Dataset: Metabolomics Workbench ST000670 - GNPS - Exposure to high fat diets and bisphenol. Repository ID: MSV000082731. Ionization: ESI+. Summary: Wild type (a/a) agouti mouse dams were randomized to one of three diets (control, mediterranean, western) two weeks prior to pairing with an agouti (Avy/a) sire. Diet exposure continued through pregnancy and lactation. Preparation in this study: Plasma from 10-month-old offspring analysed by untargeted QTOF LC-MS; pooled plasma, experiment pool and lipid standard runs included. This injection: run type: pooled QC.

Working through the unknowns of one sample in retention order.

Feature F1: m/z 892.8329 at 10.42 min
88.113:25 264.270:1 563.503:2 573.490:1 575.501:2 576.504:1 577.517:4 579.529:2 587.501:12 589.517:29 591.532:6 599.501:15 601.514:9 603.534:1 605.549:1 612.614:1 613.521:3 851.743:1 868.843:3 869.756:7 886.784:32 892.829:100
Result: Tentative composition C56H110NO6+. This spectrum alone may not be enough to confirm it.

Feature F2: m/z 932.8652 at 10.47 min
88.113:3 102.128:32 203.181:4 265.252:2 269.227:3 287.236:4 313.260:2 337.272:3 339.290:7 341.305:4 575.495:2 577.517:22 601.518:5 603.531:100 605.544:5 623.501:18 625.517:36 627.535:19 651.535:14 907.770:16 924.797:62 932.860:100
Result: Ion formula C59H114NO6+; adduct and structure open.

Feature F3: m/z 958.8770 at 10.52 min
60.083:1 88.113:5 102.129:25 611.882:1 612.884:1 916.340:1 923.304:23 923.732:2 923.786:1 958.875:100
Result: Tentative composition C61H116NO6+. Confidence 0.70.

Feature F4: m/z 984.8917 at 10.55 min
60.083:1 88.113:1 102.129:32 914.335:2 914.812:2 970.731:1 970.876:58[C62H116NO6+ loss of CH2] 984.894:100[C63H118NO6+ (precursor)]
Result: Tentative composition C63H118NO6+. Confidence 0.81.

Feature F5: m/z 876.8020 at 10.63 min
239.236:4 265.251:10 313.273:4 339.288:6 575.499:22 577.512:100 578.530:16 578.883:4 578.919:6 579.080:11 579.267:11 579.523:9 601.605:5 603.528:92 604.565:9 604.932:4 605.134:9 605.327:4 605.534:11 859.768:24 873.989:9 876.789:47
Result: Tentative composition C55H106NO6+. This spectrum alone may not be enough to confirm it.

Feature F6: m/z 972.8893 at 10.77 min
88.113:12 289.252:2 339.287:1 575.503:1 577.517:5[C37H69O4+] 579.533:2[C37H71O4+] 599.500:7 601.517:9[C39H69O4+] 603.531:10[C39H71O4+] 605.545:20 627.532:24 629.549:38[C41H73O4+] 631.564:21[C41H75O4+] 633.580:3[C41H77O4+] 655.564:6 865.553:1 893.789:3 911.802:12 928.828:60[C59H110NO6+ loss of C3H8] 955.834:1 969.786:1 972.889:100[C62H118NO6+ (precursor)]
Result: Tentative composition C62H118NO6+. Confidence 0.60.

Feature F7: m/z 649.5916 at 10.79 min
147.117:4[C11H15+] 149.133:2 161.132:5[C12H17+] 175.148:3 189.164:2 201.164:3 203.181:2 215.179:3 217.195:2 243.213:2 257.225:2 259.242:2 287.273:3 347.294:2 361.311:14[C24H41O2+] 369.351:100[C27H45+] 371.354:2 373.311:7[C25H41O2+] 386.375:4 387.324:2 441.371:2 649.589:99[C45H77O2+ (precursor)]
Result: A weak lead: CE 18:2, C45H76O2, [M+H]+. Confidence 0.56.

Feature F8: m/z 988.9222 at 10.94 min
88.113:2 102.129:22 140.068:1 579.536:1 580.536:1 603.530:2 605.547:1 641.582:1 643.593:1 872.773:2 873.783:2 971.728:2 971.760:1 974.733:1 974.804:3 974.910:100[C62H120NO6+ loss of CH2] 988.926:90[C63H122NO6+ (precursor)]
Result: Tentative composition C63H122NO6+. Confidence 0.60.

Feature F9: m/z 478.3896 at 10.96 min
88.113:100[C5H14N+] 165.090:4[C10H13O2+] 369.349:1 429.373:25 478.388:29[C29H52NO4+ (precursor)]
Result: Tentative composition C29H52NO4+. Confidence 0.59.

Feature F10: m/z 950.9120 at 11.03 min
88.112:12 102.128:6 577.517:1 579.537:1 591.529:1 591.570:1 593.546:1 605.542:2 605.574:1 619.567:1 625.523:1 651.531:1 892.832:5[C56H110NO6+ loss of C4H10] 933.866:1 936.735:1 936.807:13 936.891:24[C59H118NO6+ loss of CH2] 947.848:1 950.907:100[C60H120NO6+ (precursor)]
Result: Tentative composition C60H120NO6+. Confidence 0.77.

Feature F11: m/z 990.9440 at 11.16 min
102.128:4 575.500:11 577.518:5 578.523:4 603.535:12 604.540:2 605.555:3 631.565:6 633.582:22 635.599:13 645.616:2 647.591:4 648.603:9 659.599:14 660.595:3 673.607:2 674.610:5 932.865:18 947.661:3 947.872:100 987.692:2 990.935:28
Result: Tentative composition C63H124NO6+.

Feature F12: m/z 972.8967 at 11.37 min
265.254:2 573.489:2 575.501:5[C37H67O4+] 577.518:6[C37H69O4+] 601.519:10[C39H69O4+] 603.533:53[C39H71O4+] 605.551:4[C39H73O4+] 631.565:2 633.579:2 659.597:10[C43H79O4+] 661.612:96[C43H81O4+] 663.625:6[C43H83O4+] 671.591:2 673.611:16[C44H81O4+] 675.628:12[C44H83O4+] 677.641:2 687.627:10[C45H83O4+] 689.642:2 699.626:3 955.863:2 960.892:35 972.893:100[C62H118NO6+ (precursor)]
Result: Tentative composition C62H118NO6+. Confidence 0.78.

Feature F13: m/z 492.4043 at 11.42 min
60.083:2 102.129:100[C6H16N+] 147.117:1 259.239:1 307.111:1 363.175:2 369.353:15[C27H45+] 383.330:5[C27H43O+] 386.372:1 419.231:1 475.299:3 492.404:18[C30H54NO4+ (precursor)]
Result: Tentative composition C30H54NO4+. This scan alone may not settle the call. Confidence 0.72.

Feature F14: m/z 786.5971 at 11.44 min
184.073:27[C5H15NO4P+] 758.565:48[C42H81NO8P+ loss of C2H4] 759.165:1 784.074:1 786.598:100[C44H85NO8P+ (precursor)]
Result: Tentative composition C44H85NO8P+. Confidence 0.82.

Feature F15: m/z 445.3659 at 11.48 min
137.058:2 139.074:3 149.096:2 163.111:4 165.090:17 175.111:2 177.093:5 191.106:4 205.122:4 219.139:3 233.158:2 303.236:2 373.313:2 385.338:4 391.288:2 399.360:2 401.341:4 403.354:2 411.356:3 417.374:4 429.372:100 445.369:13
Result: Tentative composition C29H49O3+. This scan alone may not settle the call.
